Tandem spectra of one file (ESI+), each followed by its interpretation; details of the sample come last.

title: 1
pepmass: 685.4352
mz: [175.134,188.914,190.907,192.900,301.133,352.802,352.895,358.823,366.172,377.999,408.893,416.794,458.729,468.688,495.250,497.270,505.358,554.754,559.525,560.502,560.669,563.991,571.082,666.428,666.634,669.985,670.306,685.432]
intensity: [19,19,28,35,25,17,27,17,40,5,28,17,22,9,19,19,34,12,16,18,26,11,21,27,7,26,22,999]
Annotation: Ion formula C42H63NaO4P+; adduct and structure open. This ion alone may not settle the call. tR 539 s.

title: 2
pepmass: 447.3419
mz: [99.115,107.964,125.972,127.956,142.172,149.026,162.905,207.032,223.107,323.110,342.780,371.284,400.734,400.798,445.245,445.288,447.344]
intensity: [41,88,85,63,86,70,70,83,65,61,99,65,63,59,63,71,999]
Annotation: Tentative composition C28H47O4+. A better scan would help confirm this. tR 546 s.

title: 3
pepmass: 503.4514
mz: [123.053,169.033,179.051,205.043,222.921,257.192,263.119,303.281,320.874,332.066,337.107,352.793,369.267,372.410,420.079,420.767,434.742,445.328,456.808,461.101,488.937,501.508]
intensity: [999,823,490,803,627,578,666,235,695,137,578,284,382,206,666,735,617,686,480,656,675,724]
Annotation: Ion formula C30H60N2NaO2+; adduct and structure open. This ion alone may not settle the call. tR 546 s.

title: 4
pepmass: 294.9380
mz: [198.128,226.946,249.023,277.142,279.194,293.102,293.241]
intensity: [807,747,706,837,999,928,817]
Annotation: Likely inorganic or metal-containing ion. A better scan would help confirm this. tR 559 s.

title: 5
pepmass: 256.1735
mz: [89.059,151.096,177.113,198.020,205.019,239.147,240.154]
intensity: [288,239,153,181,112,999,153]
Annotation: Formula candidates: C14H26NOS+ (score 0.11, explains 39%). Losses from the precursor: NH3 to 239.147. tR 562 s.

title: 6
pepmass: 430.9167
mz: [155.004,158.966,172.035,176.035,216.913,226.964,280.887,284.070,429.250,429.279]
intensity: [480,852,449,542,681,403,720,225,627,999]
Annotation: Likely inorganic or metal-containing ion. A better scan would help confirm this. tR 574 s.

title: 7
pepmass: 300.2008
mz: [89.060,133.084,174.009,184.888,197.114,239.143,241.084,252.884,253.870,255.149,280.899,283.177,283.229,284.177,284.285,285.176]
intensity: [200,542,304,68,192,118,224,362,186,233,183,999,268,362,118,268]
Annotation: Tentative composition C12H30NO7+. A better scan would help confirm this. Some main peaks are unassigned, so the spectrum may be mixed. tR 577 s.

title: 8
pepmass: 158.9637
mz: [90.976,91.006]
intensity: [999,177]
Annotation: Probably not a sample metabolite as such: salt cluster ion, C2H2O4Na3+. A better scan would help confirm this. tR 577 s.

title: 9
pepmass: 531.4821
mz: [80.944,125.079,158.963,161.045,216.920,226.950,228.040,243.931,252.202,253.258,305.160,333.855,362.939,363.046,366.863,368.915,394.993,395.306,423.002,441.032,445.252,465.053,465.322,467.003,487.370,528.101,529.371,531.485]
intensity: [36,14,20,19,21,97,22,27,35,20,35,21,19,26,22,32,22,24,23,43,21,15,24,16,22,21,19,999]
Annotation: Tentative composition C32H64N2NaO2+. This ion alone may not settle the call. tR 581 s.

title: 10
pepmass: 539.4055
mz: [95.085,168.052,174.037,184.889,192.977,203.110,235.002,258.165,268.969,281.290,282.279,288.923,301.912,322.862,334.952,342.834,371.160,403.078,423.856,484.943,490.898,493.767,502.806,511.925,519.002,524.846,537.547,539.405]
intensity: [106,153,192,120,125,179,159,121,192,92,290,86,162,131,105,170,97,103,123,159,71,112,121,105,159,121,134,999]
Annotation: Tentative composition C33H56NaO4+. This ion alone may not settle the call. Some main peaks are unassigned, so the spectrum may be mixed. tR 593 s.

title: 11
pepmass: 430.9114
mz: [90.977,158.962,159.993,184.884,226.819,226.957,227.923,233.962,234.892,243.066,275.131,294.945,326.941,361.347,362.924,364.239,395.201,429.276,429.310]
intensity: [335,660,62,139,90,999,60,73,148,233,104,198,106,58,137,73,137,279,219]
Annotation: Likely inorganic or metal-containing ion. tR 595 s.

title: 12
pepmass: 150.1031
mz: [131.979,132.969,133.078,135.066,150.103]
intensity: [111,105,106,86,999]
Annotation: Ion formula C8H12N3+; adduct and structure open. A better scan would help confirm this. tR 596 s.

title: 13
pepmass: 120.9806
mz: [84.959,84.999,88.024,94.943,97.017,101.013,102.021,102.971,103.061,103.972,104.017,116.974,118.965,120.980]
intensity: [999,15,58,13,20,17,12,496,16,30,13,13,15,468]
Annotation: Losses from the precursor: H2O to 102.971, 2 H2O to 84.959. tR 598 s.

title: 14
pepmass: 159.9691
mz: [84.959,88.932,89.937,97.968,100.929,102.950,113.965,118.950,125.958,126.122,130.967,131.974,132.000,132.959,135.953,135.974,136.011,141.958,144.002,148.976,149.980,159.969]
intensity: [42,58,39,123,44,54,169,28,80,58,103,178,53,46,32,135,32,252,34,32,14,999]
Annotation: Likely inorganic or metal-containing ion. A better scan would help confirm this. tR 600 s.

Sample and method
Instrument: maXis
Study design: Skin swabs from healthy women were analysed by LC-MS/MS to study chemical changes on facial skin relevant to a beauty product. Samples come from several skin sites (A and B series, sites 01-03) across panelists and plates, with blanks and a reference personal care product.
This injection: method: C18 reverse phase, ESI positive, maXis; run type: blank
Project: Shiseido skin samples
Tags: skin, beauty products
